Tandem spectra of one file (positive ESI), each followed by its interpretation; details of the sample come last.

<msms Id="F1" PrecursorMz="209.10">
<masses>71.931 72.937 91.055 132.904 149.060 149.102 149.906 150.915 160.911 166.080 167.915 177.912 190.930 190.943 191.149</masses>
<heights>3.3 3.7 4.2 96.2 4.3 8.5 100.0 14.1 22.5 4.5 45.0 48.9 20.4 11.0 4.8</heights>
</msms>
Reads as inorganic or metal-containing ion. Confidence 0.80. Retention time: 8.1 min.

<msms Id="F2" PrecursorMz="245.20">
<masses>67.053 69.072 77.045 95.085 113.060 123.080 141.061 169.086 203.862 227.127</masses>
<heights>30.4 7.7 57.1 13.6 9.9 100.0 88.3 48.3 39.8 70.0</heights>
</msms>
Reads as inorganic or metal-containing ion. A better scan would help confirm this. Confidence 0.78. Retention time: 8.1 min.

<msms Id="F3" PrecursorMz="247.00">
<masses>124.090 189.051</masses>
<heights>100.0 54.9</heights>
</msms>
Reads as inorganic or metal-containing ion. A better scan would help confirm this. Confidence 0.78. Retention time: 8.1 min.

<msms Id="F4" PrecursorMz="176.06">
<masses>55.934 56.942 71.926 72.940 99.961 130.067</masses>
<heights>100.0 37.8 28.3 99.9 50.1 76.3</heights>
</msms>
Reads as inorganic or metal-containing ion. A better scan would help confirm this. Confidence 0.78. Retention time: 8.1 min.

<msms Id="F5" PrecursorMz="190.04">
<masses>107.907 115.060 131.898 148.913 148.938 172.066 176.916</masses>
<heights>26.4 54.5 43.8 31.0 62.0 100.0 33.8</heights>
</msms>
Reads as inorganic or metal-containing ion. A better scan would help confirm this. Confidence 0.78. Retention time: 8.1 min.

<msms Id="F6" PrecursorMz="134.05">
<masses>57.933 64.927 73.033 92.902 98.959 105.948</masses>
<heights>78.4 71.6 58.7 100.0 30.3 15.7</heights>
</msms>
Reads as inorganic or metal-containing ion. A better scan would help confirm this. Confidence 0.78. Retention time: 8.1 min.

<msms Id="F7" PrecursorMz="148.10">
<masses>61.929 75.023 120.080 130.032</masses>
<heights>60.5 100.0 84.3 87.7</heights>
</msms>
Reads as inorganic or metal-containing ion. A better scan would help confirm this. Confidence 0.78. Retention time: 8.1 min.

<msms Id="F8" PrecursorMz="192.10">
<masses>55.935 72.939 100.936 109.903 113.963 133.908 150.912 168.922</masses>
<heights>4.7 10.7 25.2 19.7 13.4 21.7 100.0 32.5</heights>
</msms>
Reads as inorganic or metal-containing ion. A better scan would help confirm this. Confidence 0.78. The spectrum may be mixed. Retention time: 8.1 min.

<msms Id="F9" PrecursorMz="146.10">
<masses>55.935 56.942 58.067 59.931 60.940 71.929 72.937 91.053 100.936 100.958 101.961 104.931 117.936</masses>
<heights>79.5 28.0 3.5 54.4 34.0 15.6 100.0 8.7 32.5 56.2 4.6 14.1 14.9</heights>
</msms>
Reads as inorganic or metal-containing ion. Confidence 0.80. The spectrum may be mixed. Retention time: 8.1 min.

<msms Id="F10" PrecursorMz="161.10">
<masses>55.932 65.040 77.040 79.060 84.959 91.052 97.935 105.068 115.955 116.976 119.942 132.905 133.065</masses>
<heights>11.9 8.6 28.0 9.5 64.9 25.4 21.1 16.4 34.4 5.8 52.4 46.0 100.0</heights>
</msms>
Reads as inorganic or metal-containing ion. A better scan would help confirm this. Confidence 0.78. Retention time: 8.1 min.

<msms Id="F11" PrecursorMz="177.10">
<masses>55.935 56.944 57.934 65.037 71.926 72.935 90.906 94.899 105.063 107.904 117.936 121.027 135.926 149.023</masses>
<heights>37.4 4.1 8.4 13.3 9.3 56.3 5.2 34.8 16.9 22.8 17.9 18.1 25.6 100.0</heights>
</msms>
Reads as inorganic or metal-containing ion. A better scan would help confirm this. Confidence 0.78. Retention time: 8.1 min.

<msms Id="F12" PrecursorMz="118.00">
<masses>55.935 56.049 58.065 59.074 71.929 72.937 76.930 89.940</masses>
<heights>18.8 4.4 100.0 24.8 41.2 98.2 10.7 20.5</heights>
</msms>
Reads as inorganic or metal-containing ion. Confidence 0.80. Retention time: 8.1 min.

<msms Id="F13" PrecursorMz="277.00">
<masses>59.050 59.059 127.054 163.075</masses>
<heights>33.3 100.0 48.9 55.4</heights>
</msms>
Reads as inorganic or metal-containing ion. A better scan would help confirm this. Confidence 0.78. Retention time: 8.1 min.

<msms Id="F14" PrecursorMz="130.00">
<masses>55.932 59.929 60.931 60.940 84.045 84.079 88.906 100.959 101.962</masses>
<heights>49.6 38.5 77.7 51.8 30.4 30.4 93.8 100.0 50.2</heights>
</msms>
Reads as inorganic or metal-containing ion. Confidence 0.80. Retention time: 8.1 min.

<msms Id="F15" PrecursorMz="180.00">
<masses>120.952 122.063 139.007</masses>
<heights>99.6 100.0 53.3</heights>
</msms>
Reads as inorganic or metal-containing ion. A better scan would help confirm this. Confidence 0.78. Retention time: 8.1 min.

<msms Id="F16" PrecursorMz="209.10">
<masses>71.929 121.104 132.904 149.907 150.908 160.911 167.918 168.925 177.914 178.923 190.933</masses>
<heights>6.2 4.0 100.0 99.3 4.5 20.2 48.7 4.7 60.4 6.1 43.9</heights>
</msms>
Reads as inorganic or metal-containing ion. Confidence 0.80. Retention time: 8.2 min.

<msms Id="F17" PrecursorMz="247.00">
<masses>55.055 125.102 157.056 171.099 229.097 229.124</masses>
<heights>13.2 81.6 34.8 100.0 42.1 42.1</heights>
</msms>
Reads as inorganic or metal-containing ion. A better scan would help confirm this. Confidence 0.78. Retention time: 8.2 min.

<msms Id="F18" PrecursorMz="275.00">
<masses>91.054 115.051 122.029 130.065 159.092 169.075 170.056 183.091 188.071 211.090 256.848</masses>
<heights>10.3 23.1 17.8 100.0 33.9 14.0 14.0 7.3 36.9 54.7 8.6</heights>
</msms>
No formula scored well. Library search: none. Retention time: 8.2 min.

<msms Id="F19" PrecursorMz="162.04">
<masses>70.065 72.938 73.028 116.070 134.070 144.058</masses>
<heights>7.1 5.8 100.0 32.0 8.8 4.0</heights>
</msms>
Fragments with one fitting formula: 73.028 C3H5O2+. No formula scored well. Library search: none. Retention time: 8.2 min.

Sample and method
Source: Mus musculus
Mass spectrometer: ABI Sciex 5600 TripleTOF
Study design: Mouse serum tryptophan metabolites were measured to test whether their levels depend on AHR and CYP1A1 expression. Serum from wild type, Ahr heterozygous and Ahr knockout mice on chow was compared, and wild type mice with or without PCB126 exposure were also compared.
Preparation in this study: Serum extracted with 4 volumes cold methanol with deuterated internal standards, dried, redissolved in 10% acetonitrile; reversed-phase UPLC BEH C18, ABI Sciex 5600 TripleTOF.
Genotype: Ahr knockout (Ahr-/-)
Material: serum
Treatment: none (chow diet)
This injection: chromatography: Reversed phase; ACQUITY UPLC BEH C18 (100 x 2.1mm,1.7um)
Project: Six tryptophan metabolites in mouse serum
